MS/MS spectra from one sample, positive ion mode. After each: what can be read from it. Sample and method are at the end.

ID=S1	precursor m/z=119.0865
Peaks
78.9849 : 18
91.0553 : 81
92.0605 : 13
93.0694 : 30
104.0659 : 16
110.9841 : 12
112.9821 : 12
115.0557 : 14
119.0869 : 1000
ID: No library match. No confident formula. Neutral losses: C2H4 to 91.0553. Small ions: 91.0553 C7H7+. Commonly read as 91.0553 (benzyl or tropylium), though other structures fit. Retention 447 s.

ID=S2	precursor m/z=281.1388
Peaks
83.0505 : 85 [C5H7O+]
85.0260 : 55
91.0378 : 47
91.0535 : 34
99.0478 : 88
102.0903 : 43
103.0406 : 37
107.0860 : 441 [C8H11+]
111.0443 : 65 [C6H7O2+]
119.0842 : 67
126.0990 : 42
129.0560 : 68 [C6H9O3+]
133.0382 : 47
135.0816 : 1000 [C9H11O+]
136.0849 : 135
136.1239 : 36
147.0655 : 76 [C6H11O4+]
149.9160 : 43
153.1645 : 34
163.0469 : 70
164.9832 : 34
177.0965 : 47
180.1068 : 38
180.9794 : 49
198.0996 : 56
210.1607 : 53
221.1204 : 59
223.1249 : 49
224.1732 : 35
239.1798 : 38
243.2200 : 72
259.1248 : 36
267.0206 : 43
279.1922 : 29
279.2347 : 198
281.1404 : 178 [C15H21O5+ (precursor)]
ID: Tentative composition C15H21O5+. Retention 447 s.

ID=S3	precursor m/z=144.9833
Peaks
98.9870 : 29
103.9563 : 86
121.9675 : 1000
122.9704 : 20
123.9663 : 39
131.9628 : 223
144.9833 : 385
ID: Probably not a sample metabolite as such: chromium adduct ion, CrC2H7NO3+. A better scan would help confirm this. Retention 450 s.

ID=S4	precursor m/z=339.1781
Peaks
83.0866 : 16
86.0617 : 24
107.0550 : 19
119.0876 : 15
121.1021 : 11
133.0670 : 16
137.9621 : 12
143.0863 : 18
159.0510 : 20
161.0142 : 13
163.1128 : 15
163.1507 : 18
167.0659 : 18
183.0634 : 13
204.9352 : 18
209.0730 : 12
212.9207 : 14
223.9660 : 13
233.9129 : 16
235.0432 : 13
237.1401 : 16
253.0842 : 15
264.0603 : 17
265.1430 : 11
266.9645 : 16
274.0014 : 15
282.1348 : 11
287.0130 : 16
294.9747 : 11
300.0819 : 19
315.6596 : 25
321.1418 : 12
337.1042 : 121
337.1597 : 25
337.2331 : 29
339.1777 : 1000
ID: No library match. No confident formula. Small ions: 163.1128 C11H15O+, 143.0863 C11H11+, 121.1021 C9H13+, 83.0866 C6H11+. Retention 453 s.

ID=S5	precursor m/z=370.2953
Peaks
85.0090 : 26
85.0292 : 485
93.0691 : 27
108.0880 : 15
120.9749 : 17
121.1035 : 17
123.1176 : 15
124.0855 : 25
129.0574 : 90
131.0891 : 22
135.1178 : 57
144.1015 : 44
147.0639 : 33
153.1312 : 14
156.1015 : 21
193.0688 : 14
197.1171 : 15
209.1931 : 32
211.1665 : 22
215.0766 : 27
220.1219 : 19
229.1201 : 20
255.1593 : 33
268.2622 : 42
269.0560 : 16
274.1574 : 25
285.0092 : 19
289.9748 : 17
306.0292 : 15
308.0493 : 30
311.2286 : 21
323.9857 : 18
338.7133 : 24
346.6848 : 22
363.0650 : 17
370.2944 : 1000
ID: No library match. No confident formula. Small ions: 135.1178 C10H15+, 85.0292 C4H5O2+. Retention 454 s.

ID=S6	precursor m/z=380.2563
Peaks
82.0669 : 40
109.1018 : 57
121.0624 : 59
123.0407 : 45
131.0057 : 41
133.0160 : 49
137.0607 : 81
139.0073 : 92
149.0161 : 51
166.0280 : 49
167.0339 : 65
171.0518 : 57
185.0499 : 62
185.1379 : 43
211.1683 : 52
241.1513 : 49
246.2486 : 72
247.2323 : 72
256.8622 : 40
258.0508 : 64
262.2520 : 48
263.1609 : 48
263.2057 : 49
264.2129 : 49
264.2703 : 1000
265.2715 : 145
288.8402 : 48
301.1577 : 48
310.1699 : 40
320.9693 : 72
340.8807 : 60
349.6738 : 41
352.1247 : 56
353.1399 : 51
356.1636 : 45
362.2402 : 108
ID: The ion is C18H39NO5P+. Much of the strong signal is not assigned to this ion. Retention 454 s.

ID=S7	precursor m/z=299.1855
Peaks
79.0555 : 39
81.0722 : 37
85.1027 : 37
97.0663 : 47 [C6H9O+]
99.0781 : 42
111.0443 : 105 [C6H7O2+]
111.0824 : 38
113.0648 : 37
123.0439 : 68 [C7H7O2+]
135.0836 : 75
135.1160 : 71
141.0561 : 342 [C7H9O3+]
149.0928 : 41
169.0510 : 1000 [C8H9O4+]
170.0385 : 35
170.0550 : 41
171.1007 : 53
178.1645 : 53
179.0002 : 39
187.0620 : 72 [C8H11O5+]
198.9598 : 33
205.0499 : 59
227.0328 : 33
229.1182 : 48
241.1336 : 40
245.0788 : 48
255.0088 : 35
255.0985 : 49
256.1570 : 40
257.0992 : 43
257.2452 : 33
261.2203 : 37
271.0233 : 62
273.1443 : 38
279.2355 : 37
282.2934 : 41
ID: C16H27O5+; most likely C16H26O5 as [M+H]+. No structure assigned. Retention 455 s.

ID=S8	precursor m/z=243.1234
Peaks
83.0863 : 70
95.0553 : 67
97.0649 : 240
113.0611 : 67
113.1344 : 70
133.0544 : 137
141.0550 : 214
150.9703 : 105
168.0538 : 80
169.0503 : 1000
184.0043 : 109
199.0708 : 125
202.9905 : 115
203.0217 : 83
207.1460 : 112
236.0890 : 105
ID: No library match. Tentative formulas, best first: C12H19O5+ (score 0.20, explains 37%). Small ions: 83.0863 C6H11+. Retention 456 s.

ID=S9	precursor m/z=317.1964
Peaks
95.0508 : 59
97.0663 : 36
98.0673 : 38
111.0418 : 30
116.9646 : 37
118.9226 : 36
123.0432 : 30
125.0239 : 754 [C6H5O3+]
125.0571 : 35
126.0264 : 145
139.0406 : 104 [C7H7O3+]
140.0383 : 35
141.0551 : 267 [C7H9O3+]
147.9642 : 47
157.0171 : 35
157.0510 : 36
158.0527 : 45
167.0354 : 909 [C8H7O4+]
168.0377 : 175
169.0510 : 1000 [C8H9O4+]
170.0543 : 89
185.0450 : 210
187.0621 : 96 [C8H11O5+]
188.0660 : 61
223.0974 : 113
234.9395 : 39
241.1095 : 53
241.1449 : 33
242.1118 : 82
243.1220 : 351
244.1283 : 47
261.0547 : 47
278.1071 : 50
297.1115 : 36
299.1900 : 76
301.1919 : 42
ID: Tentative composition C16H29O6+. Retention 457 s.

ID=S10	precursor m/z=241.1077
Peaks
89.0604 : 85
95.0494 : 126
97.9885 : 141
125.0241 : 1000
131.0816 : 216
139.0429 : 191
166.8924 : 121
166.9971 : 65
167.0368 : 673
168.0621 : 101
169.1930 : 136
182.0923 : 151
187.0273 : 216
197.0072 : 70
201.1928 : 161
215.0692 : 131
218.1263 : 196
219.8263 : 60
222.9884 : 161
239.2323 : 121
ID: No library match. No confident formula. Neutral losses: C6H10O4 to 95.0494. Small ions: 125.0241 C6H5O3+, 95.0494 C6H7O+, 89.0604 C4H9O2+. Retention 458 s.

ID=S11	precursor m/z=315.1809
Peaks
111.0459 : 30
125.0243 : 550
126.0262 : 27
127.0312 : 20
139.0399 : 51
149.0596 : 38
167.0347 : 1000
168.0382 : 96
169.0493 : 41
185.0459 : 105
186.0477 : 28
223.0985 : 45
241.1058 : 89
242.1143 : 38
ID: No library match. Tentative formulas, best first: C16H27O6+ (score 0.29, explains 50%). Small ions: 139.0399 C7H7O3+, 125.0243 C6H5O3+. Retention 458 s.

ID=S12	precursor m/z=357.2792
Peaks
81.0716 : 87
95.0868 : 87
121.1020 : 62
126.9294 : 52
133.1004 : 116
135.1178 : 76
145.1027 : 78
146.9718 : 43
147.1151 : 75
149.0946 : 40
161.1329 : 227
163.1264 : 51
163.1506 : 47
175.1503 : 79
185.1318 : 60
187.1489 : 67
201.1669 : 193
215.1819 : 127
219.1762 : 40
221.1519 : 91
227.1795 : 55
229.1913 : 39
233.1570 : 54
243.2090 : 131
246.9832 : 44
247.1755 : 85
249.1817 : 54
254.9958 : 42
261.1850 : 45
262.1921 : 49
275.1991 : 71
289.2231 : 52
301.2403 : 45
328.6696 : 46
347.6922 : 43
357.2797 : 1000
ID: The ion is C24H37O2+. Retention 462 s.

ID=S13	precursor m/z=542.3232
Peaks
82.9829 : 61
106.0498 : 104 [C3H8NO3+]
124.9992 : 149
156.0420 : 69 [C3H11NO4P+]
177.9844 : 58
184.0740 : 1000 [C5H15NO4P+]
185.0730 : 155
185.1422 : 64
219.9656 : 57 [C5H3NO7P+]
238.9514 : 55
245.9201 : 58
260.0514 : 58
260.9880 : 91
281.9153 : 61
289.1691 : 61
293.2075 : 72
322.9273 : 61
330.9431 : 55
337.2282 : 55
352.9626 : 64
378.9378 : 57
379.0736 : 68
400.0791 : 61
465.2102 : 69
481.2302 : 68
491.1635 : 68
493.2228 : 55
494.2925 : 60
498.4912 : 132
499.0044 : 57
503.0343 : 55
507.4972 : 380
517.5036 : 71
517.9587 : 88
519.5204 : 71
542.3217 : 155 [C28H49NO7P+ (precursor)]
ID: Tentatively the lipid LPC 20:5 (C28H48NO7P, [M+H]+). Retention 462 s.

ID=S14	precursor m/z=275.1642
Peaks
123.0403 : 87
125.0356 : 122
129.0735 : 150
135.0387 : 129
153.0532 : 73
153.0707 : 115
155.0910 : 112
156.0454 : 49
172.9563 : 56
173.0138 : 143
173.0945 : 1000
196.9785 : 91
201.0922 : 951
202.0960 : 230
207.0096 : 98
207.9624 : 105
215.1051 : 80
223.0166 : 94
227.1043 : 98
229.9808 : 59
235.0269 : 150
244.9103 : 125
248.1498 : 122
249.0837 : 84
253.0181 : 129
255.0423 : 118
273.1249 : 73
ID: Tentative composition C17H23O3+. Retention 468 s.

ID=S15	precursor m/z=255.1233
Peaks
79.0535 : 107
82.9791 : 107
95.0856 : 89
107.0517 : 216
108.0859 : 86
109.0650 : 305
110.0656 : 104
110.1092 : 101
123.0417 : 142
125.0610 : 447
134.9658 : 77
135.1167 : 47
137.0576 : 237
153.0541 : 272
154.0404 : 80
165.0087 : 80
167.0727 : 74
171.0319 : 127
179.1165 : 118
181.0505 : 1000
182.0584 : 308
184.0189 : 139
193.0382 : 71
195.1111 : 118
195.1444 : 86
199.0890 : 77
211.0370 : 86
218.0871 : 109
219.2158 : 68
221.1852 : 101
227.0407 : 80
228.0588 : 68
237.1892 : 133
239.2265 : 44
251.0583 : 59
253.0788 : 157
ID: Tentative composition C13H19O5+. A better scan would help confirm this. Retention 469 s.

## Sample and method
Organism: Mus musculus
Mass spectrometer: maXis 4G
Dose: undiluted
Extract: methanol
Setting: specific-pathogen-free
Material: portal vein blood plasma
Title: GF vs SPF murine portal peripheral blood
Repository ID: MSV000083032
